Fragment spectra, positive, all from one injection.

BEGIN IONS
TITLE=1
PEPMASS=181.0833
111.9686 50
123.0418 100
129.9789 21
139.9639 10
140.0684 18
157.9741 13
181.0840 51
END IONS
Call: Ion formula probably C8H14NaO3+. Elutes at 2.5 min.

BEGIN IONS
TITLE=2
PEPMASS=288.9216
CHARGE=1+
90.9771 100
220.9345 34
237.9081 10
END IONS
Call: Likely inorganic or metal-containing ion. Estimated probability 0.80. Elutes at 2.5 min.

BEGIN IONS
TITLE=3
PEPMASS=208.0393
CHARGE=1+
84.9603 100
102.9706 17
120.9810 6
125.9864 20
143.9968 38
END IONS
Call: Likely calcium adduct ion: CaC7H10N3O2+. Estimated probability 0.80. Elutes at 2.6 min.

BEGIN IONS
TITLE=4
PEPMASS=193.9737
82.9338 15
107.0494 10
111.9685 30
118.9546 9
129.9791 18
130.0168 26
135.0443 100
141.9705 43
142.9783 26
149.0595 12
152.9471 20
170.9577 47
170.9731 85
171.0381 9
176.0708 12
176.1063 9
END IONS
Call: Likely inorganic or metal-containing ion. Estimated probability 0.80. Elutes at 2.6 min.

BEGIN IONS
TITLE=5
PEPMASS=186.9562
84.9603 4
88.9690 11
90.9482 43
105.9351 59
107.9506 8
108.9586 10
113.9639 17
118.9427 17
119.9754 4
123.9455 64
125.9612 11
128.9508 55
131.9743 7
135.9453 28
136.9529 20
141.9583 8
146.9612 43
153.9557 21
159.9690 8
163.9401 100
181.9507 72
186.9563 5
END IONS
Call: Likely inorganic or metal-containing ion. Estimated probability 0.80. Elutes at 2.6 min.

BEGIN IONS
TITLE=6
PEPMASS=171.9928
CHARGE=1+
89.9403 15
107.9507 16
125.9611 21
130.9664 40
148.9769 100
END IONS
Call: Likely inorganic or metal-containing ion. Estimated probability 0.80. Elutes at 2.7 min.

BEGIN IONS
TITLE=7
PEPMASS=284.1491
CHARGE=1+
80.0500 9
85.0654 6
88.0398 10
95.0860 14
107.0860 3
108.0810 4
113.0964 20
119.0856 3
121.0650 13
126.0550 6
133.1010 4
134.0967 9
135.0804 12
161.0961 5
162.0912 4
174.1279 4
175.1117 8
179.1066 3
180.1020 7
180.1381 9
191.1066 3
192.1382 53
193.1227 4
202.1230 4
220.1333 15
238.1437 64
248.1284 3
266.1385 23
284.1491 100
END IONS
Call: Likely formula C14H21NO5 ([M+H]+, ion C14H22NO5+). Class: Carboxylic acids and derivatives. Estimated probability 0.85. Elutes at 2.8 min.
Possible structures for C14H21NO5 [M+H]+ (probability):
  CC(=O)CCC=C(C)C1CNC(C(=O)O)C1CC(=O)O (in silico) 18%
  other 82%
Peaks:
  m/z 284.1491 C14H22NO5+ precursor
  m/z 266.1385 C14H20NO4+ loss of H2O
  m/z 248.1284 C14H18NO3+ loss of 2 H2O
  m/z 238.1437 C13H20NO3+ loss of CH2O2
  m/z 220.1333 C13H18NO2+ loss of CH2O2 + H2O
  m/z 202.1230 C13H16NO+ loss of CH6O4
  m/z 193.1227 C12H17O2+ loss of C2H5NO3
  m/z 192.1382 C12H18NO+ loss of C2H4O4
  m/z 191.1066 C12H15O2+ loss of C2H7NO3
  m/z 180.1381 C11H18NO+
  m/z 180.1020 C10H14NO2+
  m/z 179.1066 C11H15O2+
  m/z 175.1117 C12H15O+
  m/z 174.1279 C12H16N+
  m/z 162.0912 C10H12NO+
  m/z 161.0961 C11H13O+
  m/z 135.0804 C9H11O+
  m/z 134.0967 C9H12N+
  m/z 133.1010 C10H13+
  m/z 126.0550 C6H8NO2+
  m/z 121.0650 C8H9O+
  m/z 119.0856 C9H11+
  m/z 113.0964 C7H13O+
  m/z 108.0810 C7H10N+
  m/z 107.0860 C8H11+
  m/z 95.0860 C7H11+
  m/z 88.0398 C3H6NO2+
  m/z 85.0654 C5H9O+
  m/z 80.0500 C5H6N+

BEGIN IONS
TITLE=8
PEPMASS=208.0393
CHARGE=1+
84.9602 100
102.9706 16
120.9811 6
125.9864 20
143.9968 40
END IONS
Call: Likely calcium adduct ion: CaC7H10N3O2+. Estimated probability 0.80. Elutes at 2.9 min.

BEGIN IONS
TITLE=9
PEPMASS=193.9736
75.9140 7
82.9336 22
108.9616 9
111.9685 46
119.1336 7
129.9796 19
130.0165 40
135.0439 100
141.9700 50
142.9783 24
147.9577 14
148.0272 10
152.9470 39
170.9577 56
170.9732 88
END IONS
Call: Likely inorganic or metal-containing ion. Estimated probability 0.80. Elutes at 3.0 min.

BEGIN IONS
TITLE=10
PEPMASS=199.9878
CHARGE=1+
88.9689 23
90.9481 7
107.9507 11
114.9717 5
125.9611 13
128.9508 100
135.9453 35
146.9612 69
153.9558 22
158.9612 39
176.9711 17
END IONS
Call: Likely inorganic or metal-containing ion. Estimated probability 0.80. Elutes at 3.0 min.

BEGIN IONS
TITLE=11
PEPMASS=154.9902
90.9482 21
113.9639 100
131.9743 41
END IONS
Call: Likely inorganic or metal-containing ion. Estimated probability 0.80. Elutes at 3.1 min.

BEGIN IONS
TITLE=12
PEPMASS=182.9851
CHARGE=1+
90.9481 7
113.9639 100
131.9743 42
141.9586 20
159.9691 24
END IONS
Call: Likely inorganic or metal-containing ion. Estimated probability 0.80. Elutes at 3.1 min.

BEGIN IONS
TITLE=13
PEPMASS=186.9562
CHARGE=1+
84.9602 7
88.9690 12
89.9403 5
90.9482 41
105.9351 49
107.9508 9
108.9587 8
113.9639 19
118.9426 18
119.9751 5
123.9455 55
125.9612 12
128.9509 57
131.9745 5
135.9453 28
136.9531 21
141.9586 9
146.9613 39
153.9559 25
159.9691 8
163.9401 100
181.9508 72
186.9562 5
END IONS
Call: Likely inorganic or metal-containing ion. Estimated probability 0.80. Elutes at 3.2 min.

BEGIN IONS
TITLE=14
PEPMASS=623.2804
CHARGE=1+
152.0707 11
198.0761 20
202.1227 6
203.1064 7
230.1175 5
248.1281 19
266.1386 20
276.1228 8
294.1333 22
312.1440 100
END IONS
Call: Ion formula probably C30H43N2O12+. Another ion of the same compound would help confirm this. Elutes at 3.2 min.

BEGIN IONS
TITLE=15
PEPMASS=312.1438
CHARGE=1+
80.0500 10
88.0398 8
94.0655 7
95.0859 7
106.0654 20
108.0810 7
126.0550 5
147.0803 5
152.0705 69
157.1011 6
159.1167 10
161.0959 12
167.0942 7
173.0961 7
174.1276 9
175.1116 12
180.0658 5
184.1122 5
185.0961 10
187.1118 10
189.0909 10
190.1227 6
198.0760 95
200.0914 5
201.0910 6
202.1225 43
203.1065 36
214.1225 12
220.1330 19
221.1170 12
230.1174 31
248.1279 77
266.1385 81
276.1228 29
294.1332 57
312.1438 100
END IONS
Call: Tentatively Domoic acid, CC(=CC=CC(C)C(=O)O)C1CNC(C(=O)O)C1CC(=O)O or a related isomer (C15H21NO6, [M+H]+). Estimated probability 0.57. Elutes at 3.3 min.
Possible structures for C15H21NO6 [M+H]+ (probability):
  Domoic acid, CC(=CC=CC(C)C(=O)O)C1CNC(C(=O)O)C1CC(=O)O 46%
  other 54%
Peaks:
  m/z 312.1438 C15H22NO6+ precursor
  m/z 266.1385 C14H20NO4+ loss of CH2O2
  m/z 248.1279 C14H18NO3+ loss of CH2O2 + H2O
  m/z 230.1174 C14H16NO2+ loss of CH6O4
  m/z 221.1170 C13H17O3+ loss of C2H5NO3
  m/z 220.1330 C13H18NO2+ loss of C2H4O4
  m/z 214.1225 C14H16NO+ loss of CH6O5
  m/z 203.1065 C13H15O2+
  m/z 202.1225 C13H16NO+
  m/z 201.0910 C13H13O2+
  m/z 200.0914 C9H14NO4+
  m/z 198.0760 C9H12NO4+
  m/z 190.1227 C12H16NO+
  m/z 189.0909 C12H13O2+
  m/z 187.1118 C13H15O+
  m/z 185.0961 C13H13O+
  m/z 184.1122 C13H14N+
  m/z 180.0658 C9H10NO3+
  m/z 175.1116 C12H15O+
  m/z 174.1276 C12H16N+
  m/z 173.0961 C12H13O+
  m/z 161.0959 C11H13O+
  m/z 159.1167 C12H15+
  m/z 157.1011 C12H13+
  m/z 152.0705 C8H10NO2+
  m/z 147.0803 C10H11O+
  m/z 126.0550 C6H8NO2+
  m/z 108.0810 C7H10N+
  m/z 106.0654 C7H8N+
  m/z 95.0859 C7H11+
  m/z 94.0655 C6H8N+
  m/z 88.0398 C3H6NO2+
  m/z 80.0500 C5H6N+

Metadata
Mass spectrometer: Q Exactive
Method: Q Exactive, positive mode, top5 DDA
Run type: standard
Material: standard isodomoic acid A
Project: Pseudonitzschia Cell Extracts 191228
Repository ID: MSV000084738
